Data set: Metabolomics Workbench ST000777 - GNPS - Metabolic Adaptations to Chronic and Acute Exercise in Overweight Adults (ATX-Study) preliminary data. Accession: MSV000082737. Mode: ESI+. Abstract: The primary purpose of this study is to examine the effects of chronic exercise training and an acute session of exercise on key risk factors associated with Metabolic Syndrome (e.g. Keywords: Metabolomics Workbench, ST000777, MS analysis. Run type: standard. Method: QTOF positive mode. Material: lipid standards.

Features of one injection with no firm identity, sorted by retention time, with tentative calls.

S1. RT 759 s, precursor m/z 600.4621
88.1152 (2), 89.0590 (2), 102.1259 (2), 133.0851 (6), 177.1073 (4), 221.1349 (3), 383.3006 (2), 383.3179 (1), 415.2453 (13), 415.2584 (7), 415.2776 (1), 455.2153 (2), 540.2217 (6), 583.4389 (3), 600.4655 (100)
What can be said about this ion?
Losses from the precursor: NH3 to 583.4389. Fragments with one fitting formula: 89.0590 C4H9O2+.

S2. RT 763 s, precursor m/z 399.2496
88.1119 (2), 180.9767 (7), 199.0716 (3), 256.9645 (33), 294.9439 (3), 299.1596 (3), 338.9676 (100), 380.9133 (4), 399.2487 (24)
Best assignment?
Ion formula probably C18H40O7P+. Some main peaks are unassigned, so the spectrum may be mixed.

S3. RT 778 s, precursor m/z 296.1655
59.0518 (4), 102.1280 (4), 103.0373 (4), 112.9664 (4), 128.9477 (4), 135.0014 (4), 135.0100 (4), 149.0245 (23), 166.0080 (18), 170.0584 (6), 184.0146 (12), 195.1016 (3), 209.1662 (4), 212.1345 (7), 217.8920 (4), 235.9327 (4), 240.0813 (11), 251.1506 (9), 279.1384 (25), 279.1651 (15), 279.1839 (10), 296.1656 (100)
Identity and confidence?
Losses from the precursor: NH3 to 279.1384. Fragments with one fitting formula: 102.1280 C6H16N+.

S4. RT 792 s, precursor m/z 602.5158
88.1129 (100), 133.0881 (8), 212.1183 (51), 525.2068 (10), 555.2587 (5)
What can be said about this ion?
Fragments with one fitting formula: 88.1129 C5H14N+. Tentative formulas, best first: C38H68NO4+ 0.25.

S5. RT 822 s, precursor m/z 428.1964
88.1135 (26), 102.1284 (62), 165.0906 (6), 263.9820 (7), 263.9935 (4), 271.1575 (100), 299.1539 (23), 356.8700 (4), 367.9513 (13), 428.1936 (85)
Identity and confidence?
Losses from the precursor: C5H7NO3 to 299.1539. Fragments with one fitting formula: 102.1284 C6H16N+. Tentative formulas, best first: C26H26N3O3+ 0.24; C24H31NO4P+ 0.12.

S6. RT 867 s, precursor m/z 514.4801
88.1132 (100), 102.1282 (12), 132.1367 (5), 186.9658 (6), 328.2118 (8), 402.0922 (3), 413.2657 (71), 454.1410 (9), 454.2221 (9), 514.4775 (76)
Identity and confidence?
Fragments with one fitting formula: 102.1282 C6H16N+, 88.1132 C5H14N+.

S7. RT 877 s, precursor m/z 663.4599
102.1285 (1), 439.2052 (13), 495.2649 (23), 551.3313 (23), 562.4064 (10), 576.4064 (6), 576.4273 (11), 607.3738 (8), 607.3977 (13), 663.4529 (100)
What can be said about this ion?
Losses from the precursor: C4H8 to 607.3977. Fragments with one fitting formula: 102.1285 C6H16N+.

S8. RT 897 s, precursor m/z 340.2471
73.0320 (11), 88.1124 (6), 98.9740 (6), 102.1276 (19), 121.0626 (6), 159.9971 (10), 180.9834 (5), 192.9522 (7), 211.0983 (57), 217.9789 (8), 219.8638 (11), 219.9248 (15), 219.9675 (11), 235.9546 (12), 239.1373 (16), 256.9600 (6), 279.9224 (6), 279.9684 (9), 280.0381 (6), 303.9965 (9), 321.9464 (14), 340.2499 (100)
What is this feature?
Ion formula probably C19H34NO4+.
